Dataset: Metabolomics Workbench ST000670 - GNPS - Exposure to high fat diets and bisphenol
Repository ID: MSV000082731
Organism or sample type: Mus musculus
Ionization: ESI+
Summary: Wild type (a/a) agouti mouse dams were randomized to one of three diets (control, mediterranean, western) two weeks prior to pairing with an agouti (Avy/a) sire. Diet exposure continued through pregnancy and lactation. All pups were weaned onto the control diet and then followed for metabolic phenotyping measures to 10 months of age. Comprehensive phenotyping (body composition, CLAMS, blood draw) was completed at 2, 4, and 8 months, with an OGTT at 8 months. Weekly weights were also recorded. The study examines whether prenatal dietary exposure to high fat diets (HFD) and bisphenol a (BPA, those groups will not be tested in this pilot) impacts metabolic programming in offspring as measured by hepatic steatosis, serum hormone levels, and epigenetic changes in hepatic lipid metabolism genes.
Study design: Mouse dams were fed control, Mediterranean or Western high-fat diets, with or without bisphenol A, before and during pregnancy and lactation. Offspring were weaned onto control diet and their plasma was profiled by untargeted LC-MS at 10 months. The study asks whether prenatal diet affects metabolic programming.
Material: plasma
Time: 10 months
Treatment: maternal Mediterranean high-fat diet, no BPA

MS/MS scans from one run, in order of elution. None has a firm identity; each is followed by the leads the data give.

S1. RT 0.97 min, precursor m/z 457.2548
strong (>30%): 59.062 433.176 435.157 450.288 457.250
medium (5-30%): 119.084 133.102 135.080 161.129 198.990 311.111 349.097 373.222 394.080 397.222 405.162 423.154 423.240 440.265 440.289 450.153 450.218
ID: By mass alone: 133.102 C10H13+. No formula scored well. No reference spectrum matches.

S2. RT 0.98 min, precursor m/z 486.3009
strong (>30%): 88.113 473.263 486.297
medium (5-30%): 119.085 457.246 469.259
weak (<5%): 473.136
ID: By mass alone: 119.085 C9H11+, 88.113 C5H14N+. No formula scored well. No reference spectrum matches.

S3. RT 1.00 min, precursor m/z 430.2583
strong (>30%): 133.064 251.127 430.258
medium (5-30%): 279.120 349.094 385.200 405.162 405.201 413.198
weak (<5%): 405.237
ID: Mass differences fit C2H7N to 385.200. Tentative formulas, best first: C25H36NO5+ (score 0.49, explains 51%). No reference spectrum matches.
